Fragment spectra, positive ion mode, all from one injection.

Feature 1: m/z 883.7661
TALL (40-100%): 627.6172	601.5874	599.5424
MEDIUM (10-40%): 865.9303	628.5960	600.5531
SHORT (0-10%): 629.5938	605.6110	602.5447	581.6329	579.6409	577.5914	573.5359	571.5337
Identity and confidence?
Composition C55H104NaO6+; not identified further. This scan alone may not settle the call. Retention time: 72.2 min.

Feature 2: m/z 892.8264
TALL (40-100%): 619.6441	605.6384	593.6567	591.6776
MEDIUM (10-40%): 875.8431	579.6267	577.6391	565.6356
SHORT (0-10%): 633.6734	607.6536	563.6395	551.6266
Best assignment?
Composition C56H110NO6+; not identified further. This scan alone may not settle the call. Retention time: 72.3 min.

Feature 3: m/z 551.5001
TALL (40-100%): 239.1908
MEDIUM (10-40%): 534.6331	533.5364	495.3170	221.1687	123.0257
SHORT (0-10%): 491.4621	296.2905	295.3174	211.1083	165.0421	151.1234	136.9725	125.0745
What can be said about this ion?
Composition C35H67O4+; not identified further. This scan alone may not settle the call. Retention time: 72.3 min.

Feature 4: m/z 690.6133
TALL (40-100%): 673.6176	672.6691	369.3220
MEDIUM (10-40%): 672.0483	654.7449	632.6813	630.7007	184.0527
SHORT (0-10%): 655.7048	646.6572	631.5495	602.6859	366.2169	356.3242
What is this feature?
Best ion formula, uncertain: C47H80NO2+. This scan alone may not settle the call. Retention time: 72.4 min.

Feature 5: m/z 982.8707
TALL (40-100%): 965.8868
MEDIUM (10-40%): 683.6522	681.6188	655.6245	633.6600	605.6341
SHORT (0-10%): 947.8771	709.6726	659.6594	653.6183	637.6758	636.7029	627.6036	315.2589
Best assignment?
Best ion formula, uncertain: C63H116NO6+. Some main peaks are unassigned, so the spectrum may be mixed. Retention time: 72.4 min.

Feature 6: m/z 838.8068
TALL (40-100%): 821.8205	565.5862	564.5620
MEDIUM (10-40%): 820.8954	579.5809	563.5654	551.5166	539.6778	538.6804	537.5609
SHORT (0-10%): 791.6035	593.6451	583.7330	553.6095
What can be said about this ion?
Best ion formula, uncertain: C53H106NO5+. What was isolated is the M+2 isotope of that ion. Retention time: 72.4 min.

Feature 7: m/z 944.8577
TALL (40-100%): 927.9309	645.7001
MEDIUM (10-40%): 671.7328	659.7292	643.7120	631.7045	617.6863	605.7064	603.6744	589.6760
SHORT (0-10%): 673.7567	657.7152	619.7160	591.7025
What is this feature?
Best ion formula, uncertain: C60H114NO6+. Retention time: 72.4 min.

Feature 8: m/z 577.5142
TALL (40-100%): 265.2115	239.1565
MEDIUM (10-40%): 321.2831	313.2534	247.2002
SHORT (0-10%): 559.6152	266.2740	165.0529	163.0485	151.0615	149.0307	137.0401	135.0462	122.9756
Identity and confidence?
Best ion formula, uncertain: C37H69O4+. This scan alone may not settle the call. Retention time: 72.5 min.

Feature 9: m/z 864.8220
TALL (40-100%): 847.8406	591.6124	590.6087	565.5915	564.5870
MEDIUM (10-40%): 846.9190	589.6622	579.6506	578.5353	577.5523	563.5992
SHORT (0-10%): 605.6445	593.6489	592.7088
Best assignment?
Best ion formula, uncertain: C55H108NO5+. What was isolated is the M+2 isotope of that ion. Retention time: 72.5 min.

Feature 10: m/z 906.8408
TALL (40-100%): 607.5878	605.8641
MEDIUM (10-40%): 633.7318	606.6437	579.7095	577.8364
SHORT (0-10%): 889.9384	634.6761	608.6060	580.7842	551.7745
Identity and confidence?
Best ion formula, uncertain: C57H112NO6+. Retention time: 72.5 min.

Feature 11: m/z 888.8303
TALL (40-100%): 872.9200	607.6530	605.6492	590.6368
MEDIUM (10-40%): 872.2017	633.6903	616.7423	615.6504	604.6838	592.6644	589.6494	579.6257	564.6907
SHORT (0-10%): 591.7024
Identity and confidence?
Best ion formula, uncertain: C57H110NO5+. This scan alone may not settle the call. Retention time: 72.6 min.

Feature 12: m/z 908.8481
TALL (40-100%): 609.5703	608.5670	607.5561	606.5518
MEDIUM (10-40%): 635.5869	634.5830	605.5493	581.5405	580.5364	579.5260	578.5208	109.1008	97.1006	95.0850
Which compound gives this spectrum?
Composition C57H112NO6+; not identified further. What was isolated is the M+2 isotope of that ion. Retention time: 72.6 min.

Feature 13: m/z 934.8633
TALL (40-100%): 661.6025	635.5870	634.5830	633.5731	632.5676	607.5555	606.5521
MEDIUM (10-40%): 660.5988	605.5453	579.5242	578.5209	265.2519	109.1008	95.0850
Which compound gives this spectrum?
Composition C59H114NO6+; not identified further. What was isolated is the M+2 isotope of that ion. Retention time: 72.6 min.

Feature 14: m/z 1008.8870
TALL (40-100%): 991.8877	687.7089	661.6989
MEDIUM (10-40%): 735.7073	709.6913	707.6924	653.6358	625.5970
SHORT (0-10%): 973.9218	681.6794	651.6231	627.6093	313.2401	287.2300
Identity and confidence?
Best ion formula, uncertain: C65H118NO6+. This scan alone may not settle the call. Retention time: 72.6 min.
Peak assignments: 707.6924 C49H89NO+• | 991.8877 C65H117NO5+•

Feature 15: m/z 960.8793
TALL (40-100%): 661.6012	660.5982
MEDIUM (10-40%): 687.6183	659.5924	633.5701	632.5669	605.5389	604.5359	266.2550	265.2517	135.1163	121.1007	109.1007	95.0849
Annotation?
Composition C61H116NO6+; not identified further. What was isolated is the M+2 isotope of that ion. Retention time: 72.7 min.

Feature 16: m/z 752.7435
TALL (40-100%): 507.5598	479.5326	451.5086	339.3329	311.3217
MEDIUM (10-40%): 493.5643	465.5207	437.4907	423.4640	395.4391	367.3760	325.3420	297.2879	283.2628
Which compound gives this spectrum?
Best ion formula, uncertain: C48H98NO4+. Some main peaks are unassigned, so the spectrum may be mixed. Retention time: 72.7 min.

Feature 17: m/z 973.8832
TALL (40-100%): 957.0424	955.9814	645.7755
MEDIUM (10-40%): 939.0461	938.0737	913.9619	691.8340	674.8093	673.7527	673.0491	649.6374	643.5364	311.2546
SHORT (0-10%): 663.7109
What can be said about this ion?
Best ion formula, uncertain: C61H117N2O6+. Another ion of the same compound would help confirm this. Retention time: 72.7 min.

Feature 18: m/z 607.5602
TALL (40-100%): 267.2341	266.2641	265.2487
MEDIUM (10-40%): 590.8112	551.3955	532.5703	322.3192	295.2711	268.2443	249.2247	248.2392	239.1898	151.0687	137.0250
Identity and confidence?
Best ion formula, uncertain: C39H75O4+. This scan alone may not settle the call. Retention time: 72.7 min.

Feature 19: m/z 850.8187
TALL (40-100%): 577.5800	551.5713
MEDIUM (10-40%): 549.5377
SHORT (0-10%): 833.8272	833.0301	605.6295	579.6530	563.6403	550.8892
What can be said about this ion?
Best ion formula, uncertain: C54H108NO5+. This scan alone may not settle the call. Retention time: 72.7 min.

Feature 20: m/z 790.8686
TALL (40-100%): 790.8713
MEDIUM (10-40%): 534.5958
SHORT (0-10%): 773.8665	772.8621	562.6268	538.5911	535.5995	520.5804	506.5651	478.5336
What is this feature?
[M+H]+ of C54H111NO; a weak lead is N,N-dioctadecyloctadecan-1-amine oxide, CCCCCCCCCCCCCCCCCC[N+]([O-])(CCCCCCCCCCCCCCCCCC)CCCCCCCCCCCCCCCCCC or something close to it. Retention time: 72.8 min.
Candidates for C54H111NO [M+H]+, with the chance of each: N,N-dioctadecyloctadecan-1-amine oxide, CCCCCCCCCCCCCCCCCC[N+]([O-])(CCCCCCCCCCCCCCCCCC)CCCCCCCCCCCCCCCCCC, p=0.60 | something else, p=0.40
Peak assignments: 478.5336 C33H68N+ | 506.5651 C35H72N+ | 520.5804 C36H74N+ | 534.5958 C37H76N+ | 538.5911 C36H76NO+ | 562.6268 C39H80N+ | 772.8621 C54H110N+ (H2O lost) | 790.8713 C54H112NO+ (precursor)

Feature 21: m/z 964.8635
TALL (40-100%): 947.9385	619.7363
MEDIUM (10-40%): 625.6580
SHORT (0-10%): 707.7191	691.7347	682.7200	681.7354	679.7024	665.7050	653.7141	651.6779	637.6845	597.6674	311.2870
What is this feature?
Best ion formula, uncertain: C63H114NO5+. This scan alone may not settle the call. Retention time: 72.8 min.

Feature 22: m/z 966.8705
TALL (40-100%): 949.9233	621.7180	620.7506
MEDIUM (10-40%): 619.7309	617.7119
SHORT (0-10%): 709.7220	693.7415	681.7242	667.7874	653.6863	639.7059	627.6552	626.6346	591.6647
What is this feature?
Best ion formula, uncertain: C63H114NO5+. What was isolated is the M+2 isotope of that ion. Retention time: 72.9 min.

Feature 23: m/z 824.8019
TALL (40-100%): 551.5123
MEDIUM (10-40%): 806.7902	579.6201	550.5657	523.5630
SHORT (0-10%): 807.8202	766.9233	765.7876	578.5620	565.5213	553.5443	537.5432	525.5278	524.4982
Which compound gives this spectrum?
Best ion formula, uncertain: C52H106NO5+. This scan alone may not settle the call. Retention time: 72.9 min.

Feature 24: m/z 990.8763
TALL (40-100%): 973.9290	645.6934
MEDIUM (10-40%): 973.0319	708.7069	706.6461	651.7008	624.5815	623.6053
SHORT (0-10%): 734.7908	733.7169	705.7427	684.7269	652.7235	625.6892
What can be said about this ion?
Best ion formula, uncertain: C65H116NO5+. This scan alone may not settle the call. Retention time: 72.9 min.

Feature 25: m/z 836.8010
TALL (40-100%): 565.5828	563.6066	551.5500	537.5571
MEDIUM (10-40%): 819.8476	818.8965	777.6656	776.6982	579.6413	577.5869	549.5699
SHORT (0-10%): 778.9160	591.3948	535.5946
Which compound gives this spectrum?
Best ion formula, uncertain: C53H106NO5+. Retention time: 73.0 min.

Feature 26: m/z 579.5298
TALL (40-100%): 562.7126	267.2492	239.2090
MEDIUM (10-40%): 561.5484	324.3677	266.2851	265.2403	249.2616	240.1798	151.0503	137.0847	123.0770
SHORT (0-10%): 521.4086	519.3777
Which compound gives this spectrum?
Composition C37H71O4+; not identified further. This scan alone may not settle the call. Retention time: 73.0 min.

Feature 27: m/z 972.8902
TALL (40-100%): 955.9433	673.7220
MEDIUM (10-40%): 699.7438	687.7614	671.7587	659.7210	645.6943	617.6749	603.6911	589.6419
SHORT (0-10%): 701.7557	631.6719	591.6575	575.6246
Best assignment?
Best ion formula, uncertain: C62H118NO6+. Retention time: 73.0 min.

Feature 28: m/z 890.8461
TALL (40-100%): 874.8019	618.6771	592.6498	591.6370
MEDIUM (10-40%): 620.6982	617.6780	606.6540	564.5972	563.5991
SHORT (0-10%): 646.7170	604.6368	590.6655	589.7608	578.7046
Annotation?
Best ion formula, uncertain: C57H112NO5+. Retention time: 73.0 min.

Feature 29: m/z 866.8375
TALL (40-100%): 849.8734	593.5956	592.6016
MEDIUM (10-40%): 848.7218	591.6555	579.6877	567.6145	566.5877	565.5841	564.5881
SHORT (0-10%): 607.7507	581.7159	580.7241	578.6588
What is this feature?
Best ion formula, uncertain: C55H110NO5+. What was isolated is the M+2 isotope of that ion. Retention time: 73.0 min.

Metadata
Organism: Homo sapiens
MS platform: LTQ Orbitrap Velos
Preparation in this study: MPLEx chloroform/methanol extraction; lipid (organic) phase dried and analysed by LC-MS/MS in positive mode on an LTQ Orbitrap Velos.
Run details: method: lipidomics, positive mode; treatment: MERS-CoV delta35 mutant infection; material: Calu-3 2B4 cells; time: 12 hours
Title: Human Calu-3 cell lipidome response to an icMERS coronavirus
